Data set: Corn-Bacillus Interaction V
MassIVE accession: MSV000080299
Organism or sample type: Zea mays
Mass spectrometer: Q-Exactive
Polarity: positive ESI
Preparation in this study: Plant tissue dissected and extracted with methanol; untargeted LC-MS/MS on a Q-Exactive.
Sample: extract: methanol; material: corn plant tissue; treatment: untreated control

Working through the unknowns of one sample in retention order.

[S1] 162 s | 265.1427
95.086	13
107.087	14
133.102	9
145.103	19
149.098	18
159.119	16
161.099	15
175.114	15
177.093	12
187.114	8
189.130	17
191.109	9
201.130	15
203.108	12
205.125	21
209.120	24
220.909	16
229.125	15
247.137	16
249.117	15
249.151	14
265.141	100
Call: Ion formula probably C15H21O4+. A better scan would help confirm this. Some main peaks are unassigned, so the spectrum may be mixed.

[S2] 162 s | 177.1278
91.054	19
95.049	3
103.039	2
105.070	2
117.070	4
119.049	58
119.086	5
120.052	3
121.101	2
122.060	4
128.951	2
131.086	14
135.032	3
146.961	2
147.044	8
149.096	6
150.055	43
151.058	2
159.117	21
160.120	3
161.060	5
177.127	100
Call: Losses from the precursor: H2O to 159.117, C2H4 to 149.096, C2H6O to 131.086. Likely formula C12H16O ([M+H]+, ion C12H17O+). Confidence 0.82.

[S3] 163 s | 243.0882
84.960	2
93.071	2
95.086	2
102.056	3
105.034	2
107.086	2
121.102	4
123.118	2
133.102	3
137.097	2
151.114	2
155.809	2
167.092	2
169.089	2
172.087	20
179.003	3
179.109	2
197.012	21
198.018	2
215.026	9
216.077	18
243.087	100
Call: Losses from the precursor: HCN to 216.077. [M+H]+ of C12H10N4O2, probably lumichrome, Cc1cc2nc3[nH]c(=O)[nH]c(=O)c3nc2cc1C.

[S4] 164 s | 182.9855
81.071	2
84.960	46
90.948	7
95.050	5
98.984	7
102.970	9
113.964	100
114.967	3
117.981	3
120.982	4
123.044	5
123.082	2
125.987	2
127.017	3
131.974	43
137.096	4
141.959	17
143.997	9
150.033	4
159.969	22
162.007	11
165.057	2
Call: Reads as inorganic or metal-containing ion. Confidence 0.80.

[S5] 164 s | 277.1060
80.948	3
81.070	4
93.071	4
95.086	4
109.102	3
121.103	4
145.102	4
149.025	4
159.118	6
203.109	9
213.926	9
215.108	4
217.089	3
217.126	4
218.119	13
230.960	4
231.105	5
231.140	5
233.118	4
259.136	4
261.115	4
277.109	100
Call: Fragments with one fitting formula: 145.102 C11H13+, 109.102 C8H13+, 95.086 C7H11+, 93.071 C7H9+, 81.070 C6H9+. No confident formula. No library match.

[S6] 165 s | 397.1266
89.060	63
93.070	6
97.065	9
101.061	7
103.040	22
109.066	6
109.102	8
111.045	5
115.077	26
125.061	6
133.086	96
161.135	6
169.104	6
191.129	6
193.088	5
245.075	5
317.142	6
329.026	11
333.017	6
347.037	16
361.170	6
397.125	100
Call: Fragments with one fitting formula: 115.077 C6H11O2+, 109.102 C8H13+, 103.040 C4H7O3+, 97.065 C6H9O+, 89.060 C4H9O2+. No confident formula. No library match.

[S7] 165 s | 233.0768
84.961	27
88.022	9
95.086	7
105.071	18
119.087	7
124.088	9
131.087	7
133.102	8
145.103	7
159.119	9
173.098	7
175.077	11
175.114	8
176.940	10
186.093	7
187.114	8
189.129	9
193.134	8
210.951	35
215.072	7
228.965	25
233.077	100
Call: Ion formula probably C11H14NaO4+. The call may need more than this one scan.

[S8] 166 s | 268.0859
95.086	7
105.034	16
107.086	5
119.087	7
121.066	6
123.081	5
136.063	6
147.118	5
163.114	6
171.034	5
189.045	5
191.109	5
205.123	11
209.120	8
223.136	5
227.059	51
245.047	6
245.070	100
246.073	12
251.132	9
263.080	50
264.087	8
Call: Reads as metal adduct ion. Confidence 0.55.

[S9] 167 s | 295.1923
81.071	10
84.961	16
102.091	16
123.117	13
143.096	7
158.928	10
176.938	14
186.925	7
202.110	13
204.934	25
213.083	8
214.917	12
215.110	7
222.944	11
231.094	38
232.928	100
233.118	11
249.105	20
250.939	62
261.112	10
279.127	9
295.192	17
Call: Fragments with one fitting formula: 123.117 C9H15+, 81.071 C6H9+. No confident formula. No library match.

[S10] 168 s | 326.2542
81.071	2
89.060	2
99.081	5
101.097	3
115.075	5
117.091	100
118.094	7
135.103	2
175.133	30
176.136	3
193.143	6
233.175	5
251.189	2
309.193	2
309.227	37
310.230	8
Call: Losses from the precursor: NH3 to 309.227. Tentatively PPG (5), CC(O)COC(C)COC(C)COC(C)COC(C)CO or a related isomer (C15H32O6, [M+NH4]+). Class: Organooxygen compounds. Confidence 0.56.
Ranked candidates for C15H32O6 [M+NH4]+: PPG (5), CC(O)COC(C)COC(C)COC(C)COC(C)CO 33%; OCCCOCCCOCCCOCCCOCCCO 22%; CC(O)COCC(C)OCC(C)OCC(C)OCC(C)O (in silico) 6%; CC(O)COC(C)COCC(C)OCC(C)OCC(C)O 4%; CC(O)COCC(C)OC(C)COCC(C)OC(C)CO 3%; something else 32%

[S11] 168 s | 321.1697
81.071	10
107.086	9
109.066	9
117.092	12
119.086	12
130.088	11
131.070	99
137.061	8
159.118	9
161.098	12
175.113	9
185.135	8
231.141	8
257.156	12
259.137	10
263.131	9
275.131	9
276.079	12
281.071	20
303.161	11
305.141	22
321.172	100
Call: Ion formula probably C18H25O5+. Confidence 0.83.

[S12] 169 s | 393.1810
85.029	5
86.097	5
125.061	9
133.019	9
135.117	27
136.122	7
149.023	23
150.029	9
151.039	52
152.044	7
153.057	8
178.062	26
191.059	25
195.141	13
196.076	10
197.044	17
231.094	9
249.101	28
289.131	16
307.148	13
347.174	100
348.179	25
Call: Losses from the precursor: CH2O2 to 347.174. Fragments with one fitting formula: 135.117 C10H15+, 85.029 C4H5O2+. No confident formula. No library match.

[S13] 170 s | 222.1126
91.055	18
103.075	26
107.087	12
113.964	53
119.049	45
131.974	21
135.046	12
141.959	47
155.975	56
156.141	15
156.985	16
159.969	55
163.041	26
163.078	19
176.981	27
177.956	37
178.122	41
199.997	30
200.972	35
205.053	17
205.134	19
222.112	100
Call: Losses from the precursor: CO2 to 178.122. Ion formula C12H16NO3+; adduct and structure open. A better scan would help confirm this. Some main peaks are unassigned, so the spectrum may be mixed.

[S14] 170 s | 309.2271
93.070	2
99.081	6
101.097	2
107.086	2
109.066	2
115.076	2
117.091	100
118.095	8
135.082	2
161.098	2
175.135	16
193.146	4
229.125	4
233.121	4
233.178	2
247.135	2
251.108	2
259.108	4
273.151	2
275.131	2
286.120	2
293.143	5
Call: Likely formula C15H32O6 ([M+H]+, ion C15H33O6+). Class: Organooxygen compounds. A better scan would help confirm this. Confidence 0.88.
Ranked candidates for C15H32O6 [M+H]+: PPG (5), CC(O)COC(C)COC(C)COC(C)COC(C)CO 20%; OCCCOCCCOCCCOCCCOCCCO 7%; CC(O)COCC(C)OC(C)COCC(C)OC(C)CO 3%; something else 70%

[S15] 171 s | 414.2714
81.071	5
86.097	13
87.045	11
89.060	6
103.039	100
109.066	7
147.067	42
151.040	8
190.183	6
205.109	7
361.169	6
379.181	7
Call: Ion formula probably C18H40NO9+. Confidence 0.61.

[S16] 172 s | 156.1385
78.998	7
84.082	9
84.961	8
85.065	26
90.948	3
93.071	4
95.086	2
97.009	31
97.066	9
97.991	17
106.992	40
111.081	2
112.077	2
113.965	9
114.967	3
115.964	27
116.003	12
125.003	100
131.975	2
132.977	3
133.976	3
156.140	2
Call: Ion formula probably C9H18NO+. Possibly formed in the source. Some main peaks are unassigned, so the spectrum may be mixed.

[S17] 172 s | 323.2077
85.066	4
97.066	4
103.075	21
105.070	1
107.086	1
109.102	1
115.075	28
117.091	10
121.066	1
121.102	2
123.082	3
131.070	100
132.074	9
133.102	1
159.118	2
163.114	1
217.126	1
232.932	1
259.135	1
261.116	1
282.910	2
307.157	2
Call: Likely formula C15H30O7 ([M+H]+, ion C15H31O7+). Another ion of the same compound would help confirm this. Confidence 0.81.

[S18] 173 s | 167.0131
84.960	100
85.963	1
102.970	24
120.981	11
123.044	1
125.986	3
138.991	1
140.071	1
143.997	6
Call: Reads as inorganic or metal-containing ion. Confidence 0.80.

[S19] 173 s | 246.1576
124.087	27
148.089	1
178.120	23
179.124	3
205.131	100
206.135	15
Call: Ion formula probably C12H21N3NaO+. Another ion of the same compound would help confirm this. Confidence 0.89.

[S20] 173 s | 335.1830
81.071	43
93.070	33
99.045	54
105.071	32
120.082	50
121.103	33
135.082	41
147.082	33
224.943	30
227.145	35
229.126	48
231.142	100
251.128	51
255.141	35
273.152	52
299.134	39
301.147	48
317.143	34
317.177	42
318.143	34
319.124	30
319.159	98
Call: Fragments with one fitting formula: 120.082 C8H10N+, 105.071 C8H9+, 99.045 C5H7O2+, 93.070 C7H9+, 81.071 C6H9+. No confident formula. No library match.

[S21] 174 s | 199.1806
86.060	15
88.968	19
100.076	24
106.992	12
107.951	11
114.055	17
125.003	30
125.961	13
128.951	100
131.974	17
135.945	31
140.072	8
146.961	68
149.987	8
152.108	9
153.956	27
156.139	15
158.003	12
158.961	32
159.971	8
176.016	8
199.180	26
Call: Ion formula probably C11H23N2O+. The call may need more than this one scan. Some main peaks are unassigned, so the spectrum may be mixed.

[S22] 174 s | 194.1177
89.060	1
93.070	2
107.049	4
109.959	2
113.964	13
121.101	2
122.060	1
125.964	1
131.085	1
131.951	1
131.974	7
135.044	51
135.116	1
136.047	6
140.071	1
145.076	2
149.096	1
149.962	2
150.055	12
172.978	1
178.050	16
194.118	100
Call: Losses from the precursor: C3H9N to 135.044. Likely formula C11H15NO2 ([M+H]+, ion C11H16NO2+). Confidence 0.73.
